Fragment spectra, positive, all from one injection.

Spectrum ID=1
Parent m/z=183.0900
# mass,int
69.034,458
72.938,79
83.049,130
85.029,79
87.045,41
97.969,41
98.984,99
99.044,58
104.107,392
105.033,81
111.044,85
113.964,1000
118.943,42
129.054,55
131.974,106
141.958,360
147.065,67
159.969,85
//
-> Best ion formula, uncertain: C12H11N2+. This spectrum alone may not be enough to confirm it. Much of the strong signal is not assigned to this ion. RT 162 s.

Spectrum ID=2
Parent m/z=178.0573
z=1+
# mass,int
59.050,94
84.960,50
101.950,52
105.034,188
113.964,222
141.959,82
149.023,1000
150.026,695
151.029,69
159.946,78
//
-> Neutral losses: C2H4 to 150.026. RT 166 s.

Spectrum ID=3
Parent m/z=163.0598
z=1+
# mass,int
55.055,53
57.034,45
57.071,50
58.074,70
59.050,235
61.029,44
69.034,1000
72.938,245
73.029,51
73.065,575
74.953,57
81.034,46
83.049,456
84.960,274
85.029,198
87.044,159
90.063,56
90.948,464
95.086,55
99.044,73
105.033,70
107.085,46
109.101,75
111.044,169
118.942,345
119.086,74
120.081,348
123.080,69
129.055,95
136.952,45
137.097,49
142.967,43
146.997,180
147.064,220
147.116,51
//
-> By mass alone: 129.055 C6H9O3+, 111.044 C6H7O2+, 99.044 C5H7O2+, 87.044 C4H7O2+, 85.029 C4H5O2+, 83.049 C5H7O+, 73.065 C4H9O+, 73.029 C3H5O2+, 69.034 C4H5O+, 59.050 C3H7O+, 55.055 C4H7+. RT 169 s.

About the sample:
The study covers: Bacteria, Fungi
Instrument: Q Exactive Plus
Sample: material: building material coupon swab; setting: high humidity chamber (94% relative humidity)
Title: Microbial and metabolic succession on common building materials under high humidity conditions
